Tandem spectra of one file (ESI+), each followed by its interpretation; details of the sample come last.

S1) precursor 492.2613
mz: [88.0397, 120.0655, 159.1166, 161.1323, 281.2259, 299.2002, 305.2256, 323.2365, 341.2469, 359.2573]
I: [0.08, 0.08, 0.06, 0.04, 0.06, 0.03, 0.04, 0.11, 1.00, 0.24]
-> Likely formula C23H38O8S ([M+NH4]+, ion C23H42NO8S+). Eluted at 655 s.

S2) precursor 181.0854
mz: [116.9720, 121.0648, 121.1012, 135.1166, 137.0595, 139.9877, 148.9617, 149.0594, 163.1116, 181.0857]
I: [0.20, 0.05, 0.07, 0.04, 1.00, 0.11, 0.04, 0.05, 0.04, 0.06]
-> Likely formula C10H12O3 ([M+H]+, ion C10H13O3+). Likely class: Phenols. Eluted at 656 s.
Candidates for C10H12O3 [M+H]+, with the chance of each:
  COc1cc(CCC=O)ccc1O 0.11
  other 0.89
Annotated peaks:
  m/z 121.0648 C8H9O+ loss of C2H4O2
  m/z 137.0595 C8H9O2+ loss of C2H4O
  m/z 149.0594 C9H9O2+ loss of CH4O
  m/z 181.0857 C10H13O3+ (precursor)

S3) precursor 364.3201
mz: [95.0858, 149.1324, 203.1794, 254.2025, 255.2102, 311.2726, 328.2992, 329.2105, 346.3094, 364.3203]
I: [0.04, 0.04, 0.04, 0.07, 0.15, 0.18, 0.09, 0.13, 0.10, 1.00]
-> Tentatively CC(CCN)C1CCC2C3CCC4CC(O)CCC4(C)C3CC(O)C12C or a related isomer (C23H41NO2, [M+H]+). Likely class: Steroids and steroid derivatives. Eluted at 656 s.
Candidates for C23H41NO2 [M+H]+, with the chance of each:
  CC(CCN)C1CCC2C3CCC4CC(O)CCC4(C)C3CC(O)C12C 0.36
  CC(CCN)C1CCC2C3C(O)CC4CC(O)CCC4(C)C3CCC12C 0.18
  other 0.46
Annotated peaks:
  m/z 95.0858 C7H11+
  m/z 149.1324 C11H17+
  m/z 203.1794 C15H23+
  m/z 311.2726 C23H35+ loss of 2 H2O + NH3
  m/z 328.2992 C23H38N+ loss of 2 H2O
  m/z 346.3094 C23H40NO+ loss of H2O
  m/z 364.3203 C23H42NO2+ (precursor)

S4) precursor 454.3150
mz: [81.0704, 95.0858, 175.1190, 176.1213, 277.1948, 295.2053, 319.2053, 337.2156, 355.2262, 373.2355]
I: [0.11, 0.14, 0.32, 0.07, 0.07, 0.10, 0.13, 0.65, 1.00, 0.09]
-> Best ion formula, uncertain: C25H44NO6+. Eluted at 657 s.
Annotated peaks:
  m/z 81.0704 C6H9+
  m/z 95.0858 C7H11+
  m/z 337.2156 C23H29O2+
  m/z 355.2262 C23H31O3+ loss of C2H13NO3

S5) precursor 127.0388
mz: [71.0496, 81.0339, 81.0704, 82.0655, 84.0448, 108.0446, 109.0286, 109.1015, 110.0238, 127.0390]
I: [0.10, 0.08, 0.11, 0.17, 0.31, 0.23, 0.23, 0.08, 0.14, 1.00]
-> Composition C6H7O3+; not identified further. Eluted at 657 s.

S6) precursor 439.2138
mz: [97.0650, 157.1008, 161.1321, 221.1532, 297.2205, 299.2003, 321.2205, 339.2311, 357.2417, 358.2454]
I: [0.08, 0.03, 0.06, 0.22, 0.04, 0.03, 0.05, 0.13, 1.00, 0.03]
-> Best ion formula, uncertain: C23H35O6S+. Eluted at 661 s.
Annotated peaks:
  m/z 97.0650 C6H9O+
  m/z 161.1321 C12H17+
  m/z 221.1532 C14H21O2+
  m/z 297.2205 C21H29O+
  m/z 339.2311 C23H31O2+ loss of H4O4S
  m/z 357.2417 C23H33O3+ loss of H2O3S

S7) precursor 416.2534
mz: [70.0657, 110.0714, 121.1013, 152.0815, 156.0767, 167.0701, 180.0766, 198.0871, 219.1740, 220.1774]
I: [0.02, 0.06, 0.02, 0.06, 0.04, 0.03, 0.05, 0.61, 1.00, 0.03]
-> Likely formula C23H33N3O4 ([M+H]+, ion C23H34N3O4+). Eluted at 661 s.
Candidates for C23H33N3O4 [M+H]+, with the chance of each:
  CC(=O)NC(Cc1cncn1Cc1cc(C(C)(C)C)c(O)c(C(C)(C)C)c1)C(=O)O (in silico) 0.11
  CC(=O)NC(Cc1cn(Cc2cc(C(C)(C)C)c(O)c(C(C)(C)C)c2)cn1)C(=O)O (in silico) 0.04
  other 0.85
Annotated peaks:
  m/z 110.0714 C5H8N3+
  m/z 152.0815 C7H10N3O+
  m/z 180.0766 C8H10N3O2+
  m/z 198.0871 C8H12N3O3+
  m/z 219.1740 C15H23O+

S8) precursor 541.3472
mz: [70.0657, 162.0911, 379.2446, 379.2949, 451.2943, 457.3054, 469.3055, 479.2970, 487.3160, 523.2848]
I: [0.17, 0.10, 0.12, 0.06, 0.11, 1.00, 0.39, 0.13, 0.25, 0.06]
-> Mass differences fit 3 H2O to 487.3160. Ranked ion formulas (unconfirmed): C28H49N2O8+ (score 0.39, explains 71%). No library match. Eluted at 663 s.

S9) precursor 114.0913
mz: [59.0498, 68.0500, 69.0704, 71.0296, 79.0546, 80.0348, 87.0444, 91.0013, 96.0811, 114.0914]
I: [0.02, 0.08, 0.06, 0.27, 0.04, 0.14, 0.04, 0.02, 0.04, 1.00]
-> Likely formula C6H11NO ([M+H]+, ion C6H12NO+). Eluted at 663 s.

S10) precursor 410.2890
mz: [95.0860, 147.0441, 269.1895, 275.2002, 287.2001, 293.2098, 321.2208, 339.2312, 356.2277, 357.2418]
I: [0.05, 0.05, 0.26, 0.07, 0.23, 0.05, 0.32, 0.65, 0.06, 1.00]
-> Likely formula C23H36O5 ([M+NH4]+, ion C23H40NO5+). Likely class: Steroids and steroid derivatives. Eluted at 664 s.
Candidates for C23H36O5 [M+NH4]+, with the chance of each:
  CC(CC(=O)O)C1CCC2C3C(O)CC4CC(=O)CCC4(C)C3CC(O)C12C 0.37
  CC12CCC(=O)CC1CC(O)C1C2CC(O)C2(C)C(CCCC(=O)O)CCC12 0.07
  CC(CCC(=O)O)C1CCC2C3C(O)CC4CC(O)CCC4(C)C3CC3OC312 0.06
  20,22-dihydrodigoxigenin, CC12CCC(O)CC1CCC1C2CC(O)C2(C)C(C3COC(=O)C3)CCC12O 0.04
  other 0.46
Annotated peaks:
  m/z 95.0860 C7H11+
  m/z 147.0441 C9H7O2+
  m/z 275.2002 C18H27O2+
  m/z 321.2208 C23H29O+ loss of H11NO4
  m/z 339.2312 C23H31O2+ loss of H9NO3
  m/z 357.2418 C23H33O3+ loss of 2 H2O + NH3

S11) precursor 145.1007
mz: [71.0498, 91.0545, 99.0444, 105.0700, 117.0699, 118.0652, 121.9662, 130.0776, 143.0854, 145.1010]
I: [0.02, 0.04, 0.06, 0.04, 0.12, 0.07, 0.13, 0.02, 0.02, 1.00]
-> Composition C11H13+; not identified further. May be an in-source fragment. Eluted at 666 s.

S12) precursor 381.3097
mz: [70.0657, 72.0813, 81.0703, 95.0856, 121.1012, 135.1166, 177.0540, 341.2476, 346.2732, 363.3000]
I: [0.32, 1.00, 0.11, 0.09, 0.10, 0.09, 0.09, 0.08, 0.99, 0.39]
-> Likely formula C22H40N2O3 ([M+H]+, ion C22H41N2O3+). Eluted at 667 s.
Candidates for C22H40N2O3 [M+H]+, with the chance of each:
  CCCCCC(O)C=CC1CCC(=O)C1CCCCC(=O)NCCCCN (in silico) 0.10
  other 0.90
Annotated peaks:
  m/z 70.0657 C4H8N+
  m/z 72.0813 C4H10N+
  m/z 81.0703 C6H9+
  m/z 95.0856 C7H11+
  m/z 121.1012 C9H13+
  m/z 135.1166 C10H15+
  m/z 177.0540 C10H9O3+
  m/z 346.2732 C22H36NO2+ loss of H2O + NH3
  m/z 363.3000 C22H39N2O2+ loss of H2O

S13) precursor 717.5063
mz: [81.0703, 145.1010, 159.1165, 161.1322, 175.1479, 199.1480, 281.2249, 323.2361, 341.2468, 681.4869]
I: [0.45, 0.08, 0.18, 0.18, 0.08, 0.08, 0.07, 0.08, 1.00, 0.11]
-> Mass differences fit 2 H2O to 681.4869. Ranked ion formulas (unconfirmed): C46H69O6+ (score 0.68, explains 96%); C39H74O9P+ (score 0.15, explains 96%). Top candidate: [M+H]+ of C46H68O6. Assuming C46H69O6+: main product ions: 681.4869 C46H65O4+, 341.2468 C23H33O2+, 323.2361 C23H31O+, 199.1480 C15H19+, 175.1479 C13H19+, 161.1322 C12H17+, 159.1165 C12H15+, 145.1010 C11H13+, 81.0703 C6H9+. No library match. Eluted at 667 s.

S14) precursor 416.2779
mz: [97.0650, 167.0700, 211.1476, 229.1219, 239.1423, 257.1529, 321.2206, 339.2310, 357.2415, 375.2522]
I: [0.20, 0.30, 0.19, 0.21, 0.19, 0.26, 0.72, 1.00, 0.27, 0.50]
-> Ranked ion formulas (unconfirmed): C25H38NO4+ (score 0.84, explains 97%). Top candidate: [M+H]+ of C25H37NO4. Assuming C25H38NO4+: main product ions: 375.2522 C23H35O4+, 357.2415 C23H33O3+, 339.2310 C23H31O2+, 321.2206 C23H29O+, 257.1529 C17H21O2+, 239.1423 C17H19O+, 229.1219 C15H17O2+, 211.1476 C16H19+, 167.0700 C9H11O3+, 97.0650 C6H9O+. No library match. Eluted at 668 s.

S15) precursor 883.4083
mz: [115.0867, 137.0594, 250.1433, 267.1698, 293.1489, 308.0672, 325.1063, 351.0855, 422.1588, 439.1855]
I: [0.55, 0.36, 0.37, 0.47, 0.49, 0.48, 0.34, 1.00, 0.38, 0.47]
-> Best ion formula, uncertain: C48H59N4O12+. Eluted at 668 s.
Annotated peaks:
  m/z 115.0867 C5H11N2O+
  m/z 137.0594 C8H9O2+
  m/z 250.1433 C14H20NO3+
  m/z 267.1698 C14H23N2O3+
  m/z 293.1489 C15H21N2O4+
  m/z 308.0672 C16H10N3O4+
  m/z 325.1063 C19H17O5+
  m/z 351.0855 C20H15O6+
  m/z 422.1588 C24H24NO6+
  m/z 439.1855 C24H27N2O6+

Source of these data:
Organism or sample type: Mus musculus
Sample: treatment: high-fat diet
Title: The effect of Hyperoside in High-fat Fed mus on Metabolism
Keywords: hyperin, intestinal flora, transcriptomics, metabolomics
Accession: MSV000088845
